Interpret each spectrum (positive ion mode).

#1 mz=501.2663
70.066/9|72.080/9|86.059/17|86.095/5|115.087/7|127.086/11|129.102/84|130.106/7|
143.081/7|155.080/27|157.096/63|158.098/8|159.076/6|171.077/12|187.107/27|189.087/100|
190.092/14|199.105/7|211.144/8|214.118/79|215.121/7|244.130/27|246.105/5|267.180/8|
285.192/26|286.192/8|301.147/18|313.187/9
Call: Ion C21H37N6O8+, likely [M+H]+ of C21H36N6O8; structure open. RT 3.0 min.
Fragment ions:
70.066 = C4H8N+
86.059 = C4H8NO+
115.087 = C5H11N2O+
127.086 = C6H11N2O+
129.102 = C6H13N2O+
143.081 = C6H11N2O2+
155.080 = C7H11N2O2+
157.096 = C7H13N2O2+
159.076 = C6H11N2O3+
171.077 = C7H11N2O3+
187.107 = C8H15N2O3+
189.087 = C7H13N2O4+
211.144 = C11H19N2O2+
214.118 = C9H16N3O3+
285.192 = C13H25N4O3+
313.187 = C14H25N4O4+
Structure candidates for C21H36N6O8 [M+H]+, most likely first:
CC(C)C(NC(=O)CN)C(=O)NCC(=O)NC(C(=O)N1CC(O)CC1C(=O)NCC(=O)O)C(C)C (in silico): 0.14
something else: 0.86

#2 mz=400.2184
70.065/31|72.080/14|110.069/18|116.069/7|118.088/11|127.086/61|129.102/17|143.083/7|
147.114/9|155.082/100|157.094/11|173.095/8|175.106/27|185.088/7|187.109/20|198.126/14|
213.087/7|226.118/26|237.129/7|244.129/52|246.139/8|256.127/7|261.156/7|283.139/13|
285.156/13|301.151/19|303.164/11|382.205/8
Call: Ion formula probably C17H30N5O6+. RT 2.9 min.
Fragment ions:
70.065 = C4H8N+
72.080 = C4H10N+
127.086 = C6H11N2O+
129.102 = C6H13N2O+
173.095 = C12H13O+
187.109 = C11H13N3+•
213.087 = C9H13N2O4+
226.118 = C10H16N3O3+
244.129 = C10H18N3O4+
283.139 = C12H19N4O4+
301.151 = C12H21N4O5+
303.164 = C12H23N4O5+

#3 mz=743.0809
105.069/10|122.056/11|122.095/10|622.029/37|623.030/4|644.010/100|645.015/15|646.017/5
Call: Fragments with one fitting formula: 122.095 C8H12N+, 105.069 C8H9+. No formula scored well. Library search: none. RT 1.4 min.

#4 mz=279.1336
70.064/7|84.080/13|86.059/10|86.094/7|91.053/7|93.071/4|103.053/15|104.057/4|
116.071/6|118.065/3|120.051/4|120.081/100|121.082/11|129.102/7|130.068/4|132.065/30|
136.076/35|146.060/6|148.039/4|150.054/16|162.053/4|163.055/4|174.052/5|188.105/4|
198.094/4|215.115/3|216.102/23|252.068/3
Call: Likely tyrosyl-proline, NC(Cc1ccc(O)cc1)C(=O)N1CCCC1C(=O)O or a close isomer (C14H18N2O4, [M+H]+). A better scan would help confirm this. RT 2.8 min.
Fragment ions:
70.064 = C4H8N+
84.080 = C5H10N+
86.059 = C4H8NO+
103.053 = C8H7+
116.071 = C5H10NO2+
120.081 = C8H10N+
129.102 = C6H13N2O+
132.065 = C5H10NO3+
136.076 = C8H10NO+
146.060 = C9H8NO+
150.054 = C8H8NO2+
216.102 = C13H14NO2+
Structure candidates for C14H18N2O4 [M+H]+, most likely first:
tyrosyl-proline, NC(Cc1ccc(O)cc1)C(=O)N1CCCC1C(=O)O: 0.49
something else: 0.51

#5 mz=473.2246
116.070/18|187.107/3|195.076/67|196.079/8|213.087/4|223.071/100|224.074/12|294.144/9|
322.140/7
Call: Ion formula probably C20H33N4O9+. Another ion of the same compound would help confirm this. RT 3.0 min.
Fragment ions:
116.070 = C5H10NO2+
195.076 = C9H11N2O3+
213.087 = C9H13N2O4+
223.071 = C10H11N2O4+
294.144 = C14H20N3O4+
322.140 = C15H20N3O5+

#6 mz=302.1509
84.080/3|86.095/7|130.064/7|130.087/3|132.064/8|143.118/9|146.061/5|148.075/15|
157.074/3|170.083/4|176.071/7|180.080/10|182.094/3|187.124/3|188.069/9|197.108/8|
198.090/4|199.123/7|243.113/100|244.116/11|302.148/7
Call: Fragments with one fitting formula: 143.118 C7H15N2O+, 132.064 C5H10NO3+, 130.064 C9H8N+, 86.095 C5H12N+. Ranked ion formulas (unconfirmed): C14H25NO4P+, score 0.45; C16H20N3O3+, score 0.09. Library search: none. RT 2.8 min.

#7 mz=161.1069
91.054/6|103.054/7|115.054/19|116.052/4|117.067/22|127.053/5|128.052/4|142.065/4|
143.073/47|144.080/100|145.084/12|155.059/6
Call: Likely Tryptamine, NCCc1c[nH]c2ccccc12 (C10H12N2, [M+H]+). Class: Indoles and derivatives. RT 3.0 min.
Fragment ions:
91.054 = C7H7+
103.054 = C8H7+
115.054 = C9H7+
143.073 = C10H9N+•
144.080 = C10H10N+
Structure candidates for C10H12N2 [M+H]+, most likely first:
Tryptamine, NCCc1c[nH]c2ccccc12: 0.83
something else: 0.17

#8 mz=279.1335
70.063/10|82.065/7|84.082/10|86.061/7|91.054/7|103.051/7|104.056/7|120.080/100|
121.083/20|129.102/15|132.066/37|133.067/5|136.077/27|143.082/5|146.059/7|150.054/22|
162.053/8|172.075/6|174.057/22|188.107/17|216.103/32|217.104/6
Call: Ion C14H19N2O4+, likely [M+H]+ of C14H18N2O4; structure open. A better scan would help confirm this. RT 2.8 min.
Fragment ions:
82.065 = C5H8N+
86.061 = C4H8NO+
91.054 = C7H7+
120.080 = C8H10N+
129.102 = C6H13N2O+
132.066 = C5H10NO3+
146.059 = C9H8NO+
150.054 = C8H8NO2+
172.075 = C11H10NO+
188.107 = C12H14NO+
Structure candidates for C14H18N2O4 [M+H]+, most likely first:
NC(Cc1ccccc1)C(=O)N1CC(O)CC1C(=O)O: 0.30
NC(Cc1ccccc1)C(=O)OC1CNC(C(=O)O)C1: 0.03
CC(=O)CC(N)C(=O)NC(Cc1ccccc1)C(=O)O (in silico): 0.03
something else: 0.64

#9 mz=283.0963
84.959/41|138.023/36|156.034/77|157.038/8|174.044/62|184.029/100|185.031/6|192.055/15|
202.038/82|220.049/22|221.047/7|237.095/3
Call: Reads as calcium adduct ion (CaC11H19N2O4+). RT 1.3 min.

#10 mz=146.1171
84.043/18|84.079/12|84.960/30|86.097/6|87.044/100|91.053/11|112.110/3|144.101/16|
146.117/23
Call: The ion is C7H16NO2+. A better scan would help confirm this. RT 0.3 min.
Fragment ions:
86.097 = C5H12N+
87.044 = C4H7O2+
146.117 = C7H16NO2+ (precursor)

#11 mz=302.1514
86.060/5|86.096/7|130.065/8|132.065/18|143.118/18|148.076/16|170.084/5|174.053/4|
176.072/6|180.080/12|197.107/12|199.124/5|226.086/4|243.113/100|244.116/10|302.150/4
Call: Fragments with one fitting formula: 143.118 C7H15N2O+, 132.065 C5H10NO3+, 130.065 C9H8N+, 86.096 C5H12N+. Ranked ion formulas (unconfirmed): C14H25NO4P+, score 0.39. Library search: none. RT 2.8 min.

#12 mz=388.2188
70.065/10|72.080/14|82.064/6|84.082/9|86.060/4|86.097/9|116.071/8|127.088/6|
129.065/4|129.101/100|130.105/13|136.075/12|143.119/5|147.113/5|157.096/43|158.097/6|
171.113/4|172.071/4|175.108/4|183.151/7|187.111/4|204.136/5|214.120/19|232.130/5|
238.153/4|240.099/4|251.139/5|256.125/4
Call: Ion C16H30N5O6+, likely [M+H]+ of C16H29N5O6; structure open. RT 3.0 min.
Fragment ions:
70.065 = C4H8N+
72.080 = C4H10N+
82.064 = C5H8N+
86.097 = C5H12N+
116.071 = C5H10NO2+
129.065 = C5H9N2O2+
129.101 = C6H13N2O+
136.075 = C8H10NO+
147.113 = C6H15N2O2+
157.096 = C7H13N2O2+
171.113 = C8H15N2O2+
251.139 = C13H19N2O3+

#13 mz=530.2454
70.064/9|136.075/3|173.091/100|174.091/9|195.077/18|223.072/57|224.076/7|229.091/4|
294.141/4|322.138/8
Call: Fragments with one fitting formula: 173.091 C7H13N2O3+, 70.064 C4H8N+. No formula scored well. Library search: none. RT 2.9 min.

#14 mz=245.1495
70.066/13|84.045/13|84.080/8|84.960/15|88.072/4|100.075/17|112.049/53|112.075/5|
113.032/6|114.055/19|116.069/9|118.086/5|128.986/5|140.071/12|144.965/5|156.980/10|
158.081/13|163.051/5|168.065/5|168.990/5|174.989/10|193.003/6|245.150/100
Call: The ion is C11H21N2O4+. A better scan would help confirm this. RT 0.4 min.

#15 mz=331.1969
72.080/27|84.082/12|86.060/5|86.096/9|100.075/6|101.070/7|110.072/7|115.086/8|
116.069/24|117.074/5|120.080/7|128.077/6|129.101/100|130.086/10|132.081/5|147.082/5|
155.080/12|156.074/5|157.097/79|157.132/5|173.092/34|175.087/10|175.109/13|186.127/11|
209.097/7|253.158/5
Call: Tentatively Asn-Val-Val, CC(C)C(NC(=O)C(NC(=O)C(N)CC(N)=O)C(C)C)C(=O)O or a related isomer (C14H26N4O5, [M+H]+). A better scan would help confirm this. RT 2.9 min.
Fragment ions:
86.060 = C4H8NO+
86.096 = C5H12N+
100.075 = C5H10NO+
101.070 = C4H9N2O+
115.086 = C5H11N2O+
120.080 = C8H10N+
129.101 = C6H13N2O+
130.086 = C6H12NO2+
132.081 = C9H10N+
155.080 = C7H11N2O2+
157.097 = C7H13N2O2+
157.132 = C8H17N2O+
173.092 = C7H13N2O3+
175.087 = C10H11N2O+
175.109 = C10H13N3+•
186.127 = C13H16N+
Structure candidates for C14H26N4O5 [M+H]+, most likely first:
Asn-Val-Val, CC(C)C(NC(=O)C(NC(=O)C(N)CC(N)=O)C(C)C)C(=O)O: 0.56
something else: 0.44

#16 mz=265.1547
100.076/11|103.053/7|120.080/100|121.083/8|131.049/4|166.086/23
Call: Tentatively 2-(5-aminopentanoylamino)-3-phenylpropanoic acid, NCCCCC(=O)NC(Cc1ccccc1)C(=O)O or a related isomer (C14H20N2O3, [M+H]+). RT 1.2 min.
Fragment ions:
100.076 = C5H10NO+
103.053 = C8H7+
120.080 = C8H10N+
166.086 = C9H12NO2+
Structure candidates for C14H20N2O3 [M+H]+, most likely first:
2-(5-aminopentanoylamino)-3-phenylpropanoic acid, NCCCCC(=O)NC(Cc1ccccc1)C(=O)O: 0.24
2-(4-aminopentanoylamino)-3-phenylpropanoic acid, CC(N)CCC(=O)NC(Cc1ccccc1)C(=O)O: 0.11
2-[(4-amino-2-methylbutanoyl)amino]-3-phenylpropanoic acid, CC(CCN)C(=O)NC(Cc1ccccc1)C(=O)O: 0.04
something else: 0.61

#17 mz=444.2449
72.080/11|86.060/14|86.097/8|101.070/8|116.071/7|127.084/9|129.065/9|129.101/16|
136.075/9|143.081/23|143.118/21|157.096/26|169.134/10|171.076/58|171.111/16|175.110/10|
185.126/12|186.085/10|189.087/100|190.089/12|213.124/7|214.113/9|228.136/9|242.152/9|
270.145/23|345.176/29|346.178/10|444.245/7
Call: Ion C19H34N5O7+, likely [M+H]+ of C19H33N5O7; structure open. A better scan would help confirm this. RT 3.0 min.
Fragment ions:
72.080 = C4H10N+
86.060 = C4H8NO+
86.097 = C5H12N+
101.070 = C4H9N2O+
129.065 = C5H9N2O2+
136.075 = C8H10NO+
143.081 = C6H11N2O2+
143.118 = C7H15N2O+
157.096 = C7H13N2O2+
171.076 = C7H11N2O3+
175.110 = C10H13N3+•
189.087 = C7H13N2O4+
242.152 = C16H20NO+
345.176 = C14H25N4O6+
444.245 = C19H34N5O7+ (precursor)
Structure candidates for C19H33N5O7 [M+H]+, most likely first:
CC(C)C(NC(=O)CN)C(=O)NCC(=O)NC(C(=O)N1CC(O)CC1C(=O)O)C(C)C (in silico): 0.10
something else: 0.90

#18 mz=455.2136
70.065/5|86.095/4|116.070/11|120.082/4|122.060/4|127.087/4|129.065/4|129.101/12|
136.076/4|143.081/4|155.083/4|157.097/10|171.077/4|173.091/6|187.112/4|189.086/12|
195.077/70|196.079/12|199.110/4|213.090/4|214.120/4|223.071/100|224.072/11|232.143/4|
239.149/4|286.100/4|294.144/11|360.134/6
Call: Fragments with one fitting formula: 173.091 C7H13N2O3+, 116.070 C5H10NO2+, 70.065 C4H8N+. Ranked ion formulas (unconfirmed): C20H31N4O8+, score 0.08. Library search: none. RT 3.0 min.

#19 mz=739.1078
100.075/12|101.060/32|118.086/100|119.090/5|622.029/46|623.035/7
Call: Fragments with one fitting formula: 118.086 C5H12NO2+, 101.060 C5H9O2+. No formula scored well. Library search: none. RT 0.3 min.

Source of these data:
Species: Acinonyx jubatus
MS platform: maXis
Study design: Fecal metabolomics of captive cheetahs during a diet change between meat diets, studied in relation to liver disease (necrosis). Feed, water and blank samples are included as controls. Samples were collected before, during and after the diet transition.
Sample: material: feces; health: healthy; method: C18 positive ESI maXis; time: DAY 2; treatment: diet change to new meat diet
Project: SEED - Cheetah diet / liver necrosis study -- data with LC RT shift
